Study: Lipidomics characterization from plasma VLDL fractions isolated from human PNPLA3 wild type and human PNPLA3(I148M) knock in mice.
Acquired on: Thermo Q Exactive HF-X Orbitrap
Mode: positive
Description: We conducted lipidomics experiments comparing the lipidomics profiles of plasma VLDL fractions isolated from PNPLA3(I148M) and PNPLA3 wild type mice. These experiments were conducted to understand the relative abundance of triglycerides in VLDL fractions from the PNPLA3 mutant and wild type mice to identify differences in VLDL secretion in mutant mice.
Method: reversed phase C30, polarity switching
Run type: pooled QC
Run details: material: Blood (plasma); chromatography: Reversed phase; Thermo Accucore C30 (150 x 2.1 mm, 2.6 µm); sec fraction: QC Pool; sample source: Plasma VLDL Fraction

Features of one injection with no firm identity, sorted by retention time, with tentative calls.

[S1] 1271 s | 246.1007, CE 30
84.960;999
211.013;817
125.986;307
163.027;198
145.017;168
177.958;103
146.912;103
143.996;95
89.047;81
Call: Likely calcium adduct ion: CaC9H20NO4+. Estimated probability 0.51.

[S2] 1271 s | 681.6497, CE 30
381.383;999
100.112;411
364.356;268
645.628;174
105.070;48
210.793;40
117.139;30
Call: Composition C42H85N2O4+; not identified further.

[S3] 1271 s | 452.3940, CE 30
89.060;999
133.086;629
239.148;196 = C10H23O6+
163.133;140 = C8H19O3+
145.122;118 = C8H17O2+
155.070;113 = C8H11O3+
95.086;67 = C7H11+
81.070;61 = C6H9+
85.942;59
333.955;58
57.071;57 = C4H9+
61.988;55
109.101;53 = C8H13+
306.296;52
179.036;51
386.663;50
381.658;48
67.055;48 = C5H7+
161.805;47
Call: C24H54NO6+; most likely C24H50O6 as [M+NH4]+. No structure assigned. Estimated probability 0.76.
Ranked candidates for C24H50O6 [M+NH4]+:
- CCCCCCCCCCCCCCOCCOCCOCCOCCOCCO (0.16)
- CCCCCCCCCCOCCOCCOCCOCCOCCOCCCC (0.09)
- other (0.75)

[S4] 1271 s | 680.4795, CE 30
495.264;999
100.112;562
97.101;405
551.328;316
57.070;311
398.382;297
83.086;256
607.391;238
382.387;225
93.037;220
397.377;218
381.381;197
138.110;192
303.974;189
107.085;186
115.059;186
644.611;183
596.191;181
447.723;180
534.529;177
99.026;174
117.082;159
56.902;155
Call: Ion formula probably C42H67NO4P+. This ion alone may not settle the call.

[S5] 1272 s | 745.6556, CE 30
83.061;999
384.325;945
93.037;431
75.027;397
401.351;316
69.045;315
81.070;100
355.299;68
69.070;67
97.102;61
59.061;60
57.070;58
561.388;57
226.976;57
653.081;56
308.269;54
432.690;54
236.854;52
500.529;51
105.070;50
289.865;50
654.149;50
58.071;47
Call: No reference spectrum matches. Formula: undetermined. By mass alone: 105.070 C8H9+, 97.102 C7H13+, 83.061 C4H7N2+, 81.070 C6H9+, 69.070 C5H9+, 69.045 C3H5N2+, 59.061 C2H7N2+, 57.070 C4H9+.

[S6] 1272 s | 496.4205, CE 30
89.060;999
133.086;713
81.070;113 = C6H9+
177.112;111
83.086;109 = C6H11+
69.070;99 = C5H9+
338.315;91
331.161;90
253.713;89
351.355;88
88.916;85
139.929;85
488.816;82
397.234;79
457.139;73
Call: Tentatively 3,6,9,12,15,18-Hexaoxadotriacontan-1-ol, CCCCCCCCCCCCCCOCCOCCOCCOCCOCCOCCO or a related isomer (C26H54O7, [M+NH4]+). Class: Organooxygen compounds. Estimated probability 0.51.
Ranked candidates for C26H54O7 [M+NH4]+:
- 3,6,9,12,15,18-Hexaoxadotriacontan-1-ol, CCCCCCCCCCCCCCOCCOCCOCCOCCOCCOCCO (0.27)
- other (0.73)

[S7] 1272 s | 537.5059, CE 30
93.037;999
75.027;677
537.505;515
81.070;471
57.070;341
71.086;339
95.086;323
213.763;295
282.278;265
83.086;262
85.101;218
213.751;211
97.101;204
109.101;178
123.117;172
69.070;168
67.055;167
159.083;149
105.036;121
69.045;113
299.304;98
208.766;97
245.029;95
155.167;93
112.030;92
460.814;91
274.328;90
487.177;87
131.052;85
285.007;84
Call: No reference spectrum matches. Tentative formulas, best first: C35H69OS+ (75% of fragment height). By mass alone: 123.117 C9H15+, 109.101 C8H13+, 97.101 C7H13+, 95.086 C7H11+, 85.101 C6H13+, 83.086 C6H11+, 81.070 C6H9+, 71.086 C5H11+, 69.070 C5H9+, 69.045 C3H5N2+, 67.055 C5H7+, 57.070 C4H9+.

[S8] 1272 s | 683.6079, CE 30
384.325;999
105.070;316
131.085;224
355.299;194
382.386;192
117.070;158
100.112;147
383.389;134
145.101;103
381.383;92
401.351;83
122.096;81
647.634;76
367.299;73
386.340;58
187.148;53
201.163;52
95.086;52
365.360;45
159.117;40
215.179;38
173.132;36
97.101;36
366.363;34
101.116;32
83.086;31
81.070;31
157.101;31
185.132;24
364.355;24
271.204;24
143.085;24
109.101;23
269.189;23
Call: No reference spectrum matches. Formula: undetermined. By mass alone: 145.101 C11H13+, 131.085 C10H11+, 122.096 C8H12N+, 117.070 C9H9+, 105.070 C8H9+, 100.112 C6H14N+, 95.086 C7H11+.

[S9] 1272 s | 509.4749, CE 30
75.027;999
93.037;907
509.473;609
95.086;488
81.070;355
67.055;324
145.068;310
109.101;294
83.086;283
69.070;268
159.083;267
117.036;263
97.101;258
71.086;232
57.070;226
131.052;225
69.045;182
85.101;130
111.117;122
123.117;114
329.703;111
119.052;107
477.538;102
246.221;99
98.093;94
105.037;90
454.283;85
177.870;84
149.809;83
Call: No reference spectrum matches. Tentative formulas, best first: C33H65OS+ (74% of fragment height). By mass alone: 123.117 C9H15+, 111.117 C8H15+, 109.101 C8H13+, 97.101 C7H13+, 95.086 C7H11+, 85.101 C6H13+, 83.086 C6H11+, 81.070 C6H9+, 71.086 C5H11+, 69.070 C5H9+, 69.045 C3H5N2+, 67.055 C5H7+, 57.070 C4H9+.

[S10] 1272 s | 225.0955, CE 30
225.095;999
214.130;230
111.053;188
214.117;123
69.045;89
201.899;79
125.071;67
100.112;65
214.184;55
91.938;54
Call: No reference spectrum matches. Formula: undetermined. By mass alone: 125.071 C6H9N2O+, 69.045 C3H5N2+.

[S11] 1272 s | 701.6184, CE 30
384.325;999
401.352;153
355.299;151 = C25H39O+
105.070;123 = C8H9+
131.085;112 = C10H11+
117.070;74 = C9H9+
367.299;71 = C26H39O+
211.160;53
145.101;44 = C11H13+
122.096;36
201.163;24
187.148;24
173.132;20
Call: Ion formula probably C44H81N2O4+. Class: Fatty Acyls. Estimated probability 0.67.
Ranked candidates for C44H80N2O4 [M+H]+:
- CCCCCCC(O)CCCCCCCCCCC(=O)NCc1cccc(CNC(=O)CCCCCCCCCCC(O)CCCCCC)c1 (0.51)
- other (0.49)

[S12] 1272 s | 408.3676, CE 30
89.060;999
212.154;792
133.086;507
195.123;422 = C8H19O5+
81.019;194 = CH5O4+
107.070;137 = C4H11O3+
87.044;121 = C4H7O2+
177.112;117
206.980;112
68.089;112
71.086;108 = C5H11+
366.042;107
287.854;106
50.956;101
168.895;100
70.941;99
218.235;95
210.759;92
307.267;91
67.031;91
161.035;86
79.089;82
Call: Ion formula probably C22H50NO5+. The call may need more than this one scan. Estimated probability 0.64.
Ranked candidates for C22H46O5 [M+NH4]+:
- 2-[2-[2-(2-tetradecoxyethoxy)ethoxy]ethoxy]ethanol, CCCCCCCCCCCCCCOCCOCCOCCOCCO (0.16)
- other (0.84)

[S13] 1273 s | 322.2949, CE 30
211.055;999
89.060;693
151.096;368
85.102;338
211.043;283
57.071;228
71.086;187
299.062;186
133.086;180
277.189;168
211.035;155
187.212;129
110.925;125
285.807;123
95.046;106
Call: C17H40NO4+; most likely C17H36O4 as [M+NH4]+. No structure assigned. Much of the strong signal is not assigned to this ion.

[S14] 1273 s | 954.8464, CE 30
81.070;999 = C6H9+
95.086;713 = C7H11+
83.086;690 = C6H11+
109.101;560 = C8H13+
71.086;539 = C5H11+
97.102;538 = C7H13+
69.070;487 = C5H9+
85.102;475 = C6H13+
111.117;446 = C8H15+
67.055;429 = C5H7+
203.179;373 = C15H23+
123.117;347 = C9H15+
701.263;282
121.101;265 = C9H13+
269.225;257
105.070;256 = C8H9+
133.101;243 = C10H13+
147.116;238 = C11H15+
633.581;238 = C41H77O4+
107.086;235 = C8H11+
91.055;221 = C7H7+
79.055;209 = C6H7+
135.117;192 = C10H15+
287.236;178
93.070;178 = C7H9+
131.086;177 = C10H11+
422.707;176
189.164;173 = C14H21+
373.678;172
185.132;159 = C14H17+
733.854;153
92.986;151
203.259;145
265.254;141
128.912;133
Call: C61H112NO6+; most likely C61H108O6 as [M+NH4]+. No structure assigned. Class: Glycerolipids. Estimated probability 0.90.

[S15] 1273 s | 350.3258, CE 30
89.060;999
212.019;915
151.096;678 = C6H15O4+
212.007;318
71.086;142 = C5H11+
57.070;140 = C4H9+
278.872;140
90.024;139
326.722;138
Call: Tentatively 2-[2-(2-tridecoxyethoxy)ethoxy]ethanol, CCCCCCCCCCCCCOCCOCCOCCO or a related isomer (C19H40O4, [M+NH4]+). Class: Organooxygen compounds. Estimated probability 0.51.
Ranked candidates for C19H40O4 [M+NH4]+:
- 2-[2-(2-tridecoxyethoxy)ethoxy]ethanol, CCCCCCCCCCCCCOCCOCCOCCO (0.28)
- 2-[2-[2-(11-methyldodecoxy)ethoxy]ethoxy]ethanol, CC(C)CCCCCCCCCCOCCOCCOCCO (0.05)
- CCC(C)CCCCCCCCCOCCOCCOCCO (in silico) (0.04)
- other (0.63)
